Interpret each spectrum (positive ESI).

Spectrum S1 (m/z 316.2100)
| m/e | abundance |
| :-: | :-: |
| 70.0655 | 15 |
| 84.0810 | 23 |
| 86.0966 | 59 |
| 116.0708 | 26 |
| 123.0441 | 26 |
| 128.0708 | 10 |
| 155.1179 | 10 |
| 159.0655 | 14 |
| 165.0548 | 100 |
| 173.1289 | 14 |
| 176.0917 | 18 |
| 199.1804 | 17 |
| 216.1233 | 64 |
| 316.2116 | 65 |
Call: Tentative composition C16H30NO5+. Confidence 0.60. Eluted at 1.4 min.

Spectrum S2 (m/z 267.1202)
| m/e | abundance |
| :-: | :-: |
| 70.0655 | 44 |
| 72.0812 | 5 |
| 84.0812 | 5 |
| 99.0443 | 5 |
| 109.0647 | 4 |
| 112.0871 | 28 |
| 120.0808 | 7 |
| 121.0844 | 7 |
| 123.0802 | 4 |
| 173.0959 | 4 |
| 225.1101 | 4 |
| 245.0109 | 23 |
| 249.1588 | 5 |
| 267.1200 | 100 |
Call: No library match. Formula: undetermined. Fragments with one fitting formula: 120.0808 C8H10N+, 99.0443 C5H7O2+, 84.0812 C5H10N+, 72.0812 C4H10N+, 70.0655 C4H8N+. Eluted at 1.4 min.

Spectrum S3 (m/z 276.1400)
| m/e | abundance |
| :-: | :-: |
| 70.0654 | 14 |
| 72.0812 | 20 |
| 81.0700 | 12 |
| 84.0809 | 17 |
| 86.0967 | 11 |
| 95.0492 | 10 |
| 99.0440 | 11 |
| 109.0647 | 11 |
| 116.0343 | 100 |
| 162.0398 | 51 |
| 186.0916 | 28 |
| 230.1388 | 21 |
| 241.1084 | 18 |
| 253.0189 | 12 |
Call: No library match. Formula: undetermined. Fragments with one fitting formula: 86.0967 C5H12N+, 84.0809 C5H10N+, 81.0700 C6H9+, 72.0812 C4H10N+, 70.0654 C4H8N+. Eluted at 1.4 min.

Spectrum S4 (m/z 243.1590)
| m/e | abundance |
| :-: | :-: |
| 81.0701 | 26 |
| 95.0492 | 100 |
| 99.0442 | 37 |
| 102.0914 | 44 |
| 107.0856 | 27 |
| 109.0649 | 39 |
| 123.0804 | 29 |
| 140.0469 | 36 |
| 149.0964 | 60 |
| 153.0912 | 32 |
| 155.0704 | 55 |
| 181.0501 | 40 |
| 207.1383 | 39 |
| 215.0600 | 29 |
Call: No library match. Formula: undetermined. Mass differences fit 2 H2O to 207.1383. Fragments with one fitting formula: 107.0856 C8H11+, 81.0701 C6H9+. Eluted at 1.4 min.

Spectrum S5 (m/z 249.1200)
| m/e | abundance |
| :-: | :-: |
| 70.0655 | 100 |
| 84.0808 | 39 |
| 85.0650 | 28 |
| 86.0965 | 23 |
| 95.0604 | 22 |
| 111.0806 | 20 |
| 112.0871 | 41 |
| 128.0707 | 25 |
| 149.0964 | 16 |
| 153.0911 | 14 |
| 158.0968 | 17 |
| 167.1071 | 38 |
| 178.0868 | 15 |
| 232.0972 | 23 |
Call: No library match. Formula: undetermined. Fragments with one fitting formula: 149.0964 C10H13O+, 95.0604 C5H7N2+, 86.0965 C5H12N+, 84.0808 C5H10N+, 70.0655 C4H8N+. Eluted at 1.4 min.

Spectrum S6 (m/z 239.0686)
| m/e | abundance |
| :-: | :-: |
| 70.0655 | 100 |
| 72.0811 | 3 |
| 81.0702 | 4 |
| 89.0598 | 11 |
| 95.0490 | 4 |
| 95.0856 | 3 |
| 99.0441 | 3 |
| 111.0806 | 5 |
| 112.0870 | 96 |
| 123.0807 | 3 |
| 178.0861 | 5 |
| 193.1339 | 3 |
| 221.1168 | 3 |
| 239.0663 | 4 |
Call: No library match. Formula: undetermined. Fragments with one fitting formula: 89.0598 C4H9O2+, 70.0655 C4H8N+. Eluted at 1.5 min.

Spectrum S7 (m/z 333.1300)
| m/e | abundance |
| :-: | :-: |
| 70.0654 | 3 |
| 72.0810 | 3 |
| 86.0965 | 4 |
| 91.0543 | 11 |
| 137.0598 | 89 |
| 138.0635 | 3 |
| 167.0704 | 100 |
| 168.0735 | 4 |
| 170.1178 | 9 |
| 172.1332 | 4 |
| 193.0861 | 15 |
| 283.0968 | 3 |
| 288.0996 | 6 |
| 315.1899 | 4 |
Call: The ion at 167.0704 would be the monomer if this is a proton-bound dimer. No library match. Ranked ion formulas (unconfirmed): C13H21N2O8+ (81% of fragment height). Fragments with one fitting formula: 91.0543 C7H7+. Eluted at 1.5 min.

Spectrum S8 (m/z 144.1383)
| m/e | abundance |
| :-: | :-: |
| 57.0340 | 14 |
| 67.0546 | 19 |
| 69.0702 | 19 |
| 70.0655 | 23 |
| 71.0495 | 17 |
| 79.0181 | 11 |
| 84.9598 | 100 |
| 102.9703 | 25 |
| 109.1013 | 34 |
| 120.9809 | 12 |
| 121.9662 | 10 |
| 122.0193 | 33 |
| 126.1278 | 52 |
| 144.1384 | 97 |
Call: Ion C8H18NO+, likely [M+H]+ of C8H17NO; structure open. Eluted at 1.5 min.

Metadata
Species: Homo sapiens
Acquired on: Q Exactive
Study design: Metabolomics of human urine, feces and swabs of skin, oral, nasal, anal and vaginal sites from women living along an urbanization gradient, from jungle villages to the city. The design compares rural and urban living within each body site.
Clinical group: healthy
Material: feces
Extract: ethanol-water (9:1)
Method: C18 positive ESI, Q Exactive
Data set: Amerindians UrbanizationGradient
